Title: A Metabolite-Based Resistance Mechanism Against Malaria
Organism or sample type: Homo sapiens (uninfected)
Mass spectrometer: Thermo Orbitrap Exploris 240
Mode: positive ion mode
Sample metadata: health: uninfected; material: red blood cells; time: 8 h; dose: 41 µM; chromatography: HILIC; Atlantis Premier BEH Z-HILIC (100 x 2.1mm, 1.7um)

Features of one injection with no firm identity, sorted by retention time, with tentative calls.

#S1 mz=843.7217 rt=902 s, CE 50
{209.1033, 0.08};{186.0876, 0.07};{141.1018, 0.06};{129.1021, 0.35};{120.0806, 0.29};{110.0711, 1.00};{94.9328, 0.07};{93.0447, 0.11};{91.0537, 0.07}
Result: Not annotated. The spectrum may be mixed.

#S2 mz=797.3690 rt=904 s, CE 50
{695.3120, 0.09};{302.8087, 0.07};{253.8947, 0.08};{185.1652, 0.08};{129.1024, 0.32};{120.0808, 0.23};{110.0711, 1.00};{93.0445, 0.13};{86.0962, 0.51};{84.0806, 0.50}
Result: Not annotated. The spectrum may be mixed.

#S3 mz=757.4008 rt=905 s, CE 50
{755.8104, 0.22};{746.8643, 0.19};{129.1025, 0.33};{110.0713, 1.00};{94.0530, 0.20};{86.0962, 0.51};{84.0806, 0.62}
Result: Unknown. The spectrum may be mixed.

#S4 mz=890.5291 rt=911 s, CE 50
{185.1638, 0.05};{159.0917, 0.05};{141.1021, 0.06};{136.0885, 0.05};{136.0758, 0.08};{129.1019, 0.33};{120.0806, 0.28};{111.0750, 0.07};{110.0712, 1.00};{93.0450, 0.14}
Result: Tentative composition C46H69N10O8+. What was isolated is the M+1 isotope of that ion. (p = 0.66) The spectrum may be mixed.

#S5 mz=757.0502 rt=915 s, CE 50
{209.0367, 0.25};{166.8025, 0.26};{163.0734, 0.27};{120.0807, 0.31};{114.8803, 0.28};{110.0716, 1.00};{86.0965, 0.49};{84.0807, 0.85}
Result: Unknown. The spectrum may be mixed.

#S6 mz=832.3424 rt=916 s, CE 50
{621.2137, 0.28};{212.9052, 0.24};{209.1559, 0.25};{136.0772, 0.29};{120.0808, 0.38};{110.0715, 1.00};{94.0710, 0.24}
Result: Unassigned. The spectrum may be mixed.

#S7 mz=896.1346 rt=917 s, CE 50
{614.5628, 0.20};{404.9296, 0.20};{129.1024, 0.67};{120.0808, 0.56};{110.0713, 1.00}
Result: No confident match or formula. The spectrum may be mixed.

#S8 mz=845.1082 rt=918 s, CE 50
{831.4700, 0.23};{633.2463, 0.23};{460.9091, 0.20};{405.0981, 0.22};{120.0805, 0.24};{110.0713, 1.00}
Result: No annotation.

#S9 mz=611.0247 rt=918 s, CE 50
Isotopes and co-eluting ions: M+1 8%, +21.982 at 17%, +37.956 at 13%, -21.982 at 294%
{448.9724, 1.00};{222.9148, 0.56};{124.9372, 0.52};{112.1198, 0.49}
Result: Reads as inorganic or metal-containing ion. (p = 0.65)

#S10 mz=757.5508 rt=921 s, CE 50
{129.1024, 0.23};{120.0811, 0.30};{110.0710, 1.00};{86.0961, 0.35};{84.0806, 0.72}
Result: No annotation. The spectrum may be mixed.

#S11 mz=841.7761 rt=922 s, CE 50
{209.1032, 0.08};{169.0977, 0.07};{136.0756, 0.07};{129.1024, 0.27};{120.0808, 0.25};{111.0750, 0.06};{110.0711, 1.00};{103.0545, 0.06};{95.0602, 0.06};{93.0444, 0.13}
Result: Unknown. The spectrum may be mixed.

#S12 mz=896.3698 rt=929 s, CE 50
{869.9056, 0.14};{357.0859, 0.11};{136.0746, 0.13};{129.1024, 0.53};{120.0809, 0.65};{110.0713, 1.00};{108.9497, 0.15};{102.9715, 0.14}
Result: No annotation. The spectrum may be mixed.

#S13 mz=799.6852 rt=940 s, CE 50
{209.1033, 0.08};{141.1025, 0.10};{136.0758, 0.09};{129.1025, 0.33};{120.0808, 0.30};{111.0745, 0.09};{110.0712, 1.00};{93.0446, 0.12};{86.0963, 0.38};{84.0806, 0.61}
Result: No confident match or formula. The spectrum may be mixed.

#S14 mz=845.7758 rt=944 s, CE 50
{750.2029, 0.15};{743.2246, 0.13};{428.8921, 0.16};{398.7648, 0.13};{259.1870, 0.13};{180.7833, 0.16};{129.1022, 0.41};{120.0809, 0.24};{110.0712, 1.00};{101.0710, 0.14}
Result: Unknown.

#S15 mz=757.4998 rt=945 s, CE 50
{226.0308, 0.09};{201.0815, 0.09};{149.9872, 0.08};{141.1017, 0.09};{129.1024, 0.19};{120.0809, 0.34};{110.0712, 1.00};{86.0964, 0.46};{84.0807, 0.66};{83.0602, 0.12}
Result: Unassigned. The spectrum may be mixed.

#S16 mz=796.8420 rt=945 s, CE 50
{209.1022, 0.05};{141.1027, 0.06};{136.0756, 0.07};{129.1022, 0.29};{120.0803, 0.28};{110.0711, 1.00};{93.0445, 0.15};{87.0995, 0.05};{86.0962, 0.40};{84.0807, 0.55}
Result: Unassigned. The spectrum may be mixed.

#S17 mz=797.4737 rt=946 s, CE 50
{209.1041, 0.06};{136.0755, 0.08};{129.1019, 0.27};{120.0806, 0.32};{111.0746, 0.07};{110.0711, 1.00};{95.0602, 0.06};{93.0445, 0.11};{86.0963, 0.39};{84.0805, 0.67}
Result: Unknown. The spectrum may be mixed.

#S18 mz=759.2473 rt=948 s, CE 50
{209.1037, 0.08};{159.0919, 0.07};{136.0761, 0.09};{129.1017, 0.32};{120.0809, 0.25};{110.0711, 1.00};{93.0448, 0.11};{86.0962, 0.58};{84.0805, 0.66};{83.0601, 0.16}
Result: No confident match or formula. The spectrum may be mixed.

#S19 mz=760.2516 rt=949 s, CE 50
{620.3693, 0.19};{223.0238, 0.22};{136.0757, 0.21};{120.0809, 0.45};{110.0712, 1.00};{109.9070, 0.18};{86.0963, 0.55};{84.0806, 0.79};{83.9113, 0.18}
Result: No confident match or formula.

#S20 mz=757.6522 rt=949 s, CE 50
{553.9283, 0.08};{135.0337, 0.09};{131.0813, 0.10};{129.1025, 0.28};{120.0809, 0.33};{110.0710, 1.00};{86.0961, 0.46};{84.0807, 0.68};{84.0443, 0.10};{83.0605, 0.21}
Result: No confident match or formula.

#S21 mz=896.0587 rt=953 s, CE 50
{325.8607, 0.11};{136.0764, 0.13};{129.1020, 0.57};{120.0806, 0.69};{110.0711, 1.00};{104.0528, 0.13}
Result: Unknown. The spectrum may be mixed.

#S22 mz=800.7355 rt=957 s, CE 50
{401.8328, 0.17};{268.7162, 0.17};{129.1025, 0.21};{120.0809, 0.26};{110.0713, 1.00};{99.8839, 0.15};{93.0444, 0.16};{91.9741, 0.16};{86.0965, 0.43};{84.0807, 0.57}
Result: Unknown.

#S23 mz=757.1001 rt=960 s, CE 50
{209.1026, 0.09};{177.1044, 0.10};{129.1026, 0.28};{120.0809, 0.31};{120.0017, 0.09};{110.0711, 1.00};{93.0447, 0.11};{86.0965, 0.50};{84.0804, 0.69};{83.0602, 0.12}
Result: Unassigned. The spectrum may be mixed.

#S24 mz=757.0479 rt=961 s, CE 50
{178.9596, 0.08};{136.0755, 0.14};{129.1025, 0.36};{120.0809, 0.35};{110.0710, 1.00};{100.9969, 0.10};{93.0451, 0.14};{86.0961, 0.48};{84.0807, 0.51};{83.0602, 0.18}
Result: No annotation. The spectrum may be mixed.

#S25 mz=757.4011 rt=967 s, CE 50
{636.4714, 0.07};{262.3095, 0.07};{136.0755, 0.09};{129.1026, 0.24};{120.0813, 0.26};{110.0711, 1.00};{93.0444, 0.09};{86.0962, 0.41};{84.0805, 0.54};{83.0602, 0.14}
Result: No annotation. The spectrum may be mixed.

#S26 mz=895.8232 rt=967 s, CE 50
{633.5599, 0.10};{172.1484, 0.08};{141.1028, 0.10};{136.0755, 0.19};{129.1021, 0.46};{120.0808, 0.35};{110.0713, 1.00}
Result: Unknown.

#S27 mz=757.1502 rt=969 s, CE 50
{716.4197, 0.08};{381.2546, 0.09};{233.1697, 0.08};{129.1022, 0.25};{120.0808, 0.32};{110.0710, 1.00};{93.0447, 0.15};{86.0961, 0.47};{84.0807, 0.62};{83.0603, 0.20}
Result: No confident match or formula. The spectrum may be mixed.

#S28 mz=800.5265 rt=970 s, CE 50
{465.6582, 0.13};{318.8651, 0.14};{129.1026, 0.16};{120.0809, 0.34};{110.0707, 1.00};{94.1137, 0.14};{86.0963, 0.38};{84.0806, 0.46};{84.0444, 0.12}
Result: Not annotated.

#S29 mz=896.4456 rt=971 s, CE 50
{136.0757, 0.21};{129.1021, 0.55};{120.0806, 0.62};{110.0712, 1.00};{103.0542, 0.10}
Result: No annotation. The spectrum may be mixed.

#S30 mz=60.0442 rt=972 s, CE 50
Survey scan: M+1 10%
{60.0443, 1.00} = C2H6NO+ (precursor);{43.0178, 0.36} = C2H3O+ loss of NH3;{42.0337, 0.03} = C2H4N+ loss of H2O
Result: Composition C2H6NO+; not identified further. Class: Carboximidic acids and derivatives. (p = 1.00)

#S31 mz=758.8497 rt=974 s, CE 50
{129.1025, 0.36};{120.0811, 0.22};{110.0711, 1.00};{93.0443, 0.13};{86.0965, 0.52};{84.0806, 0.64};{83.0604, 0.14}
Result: No confident match or formula. The spectrum may be mixed.

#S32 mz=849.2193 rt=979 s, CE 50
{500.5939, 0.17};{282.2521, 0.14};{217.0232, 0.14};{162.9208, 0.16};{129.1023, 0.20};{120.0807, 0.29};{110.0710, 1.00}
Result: No annotation. The spectrum may be mixed.

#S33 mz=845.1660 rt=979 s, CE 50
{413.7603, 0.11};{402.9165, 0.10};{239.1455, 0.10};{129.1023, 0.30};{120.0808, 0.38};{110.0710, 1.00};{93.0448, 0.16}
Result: No confident match or formula. The spectrum may be mixed.

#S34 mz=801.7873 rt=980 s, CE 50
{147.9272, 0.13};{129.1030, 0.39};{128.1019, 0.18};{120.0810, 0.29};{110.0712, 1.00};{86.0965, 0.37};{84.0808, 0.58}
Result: Unknown. The spectrum may be mixed.
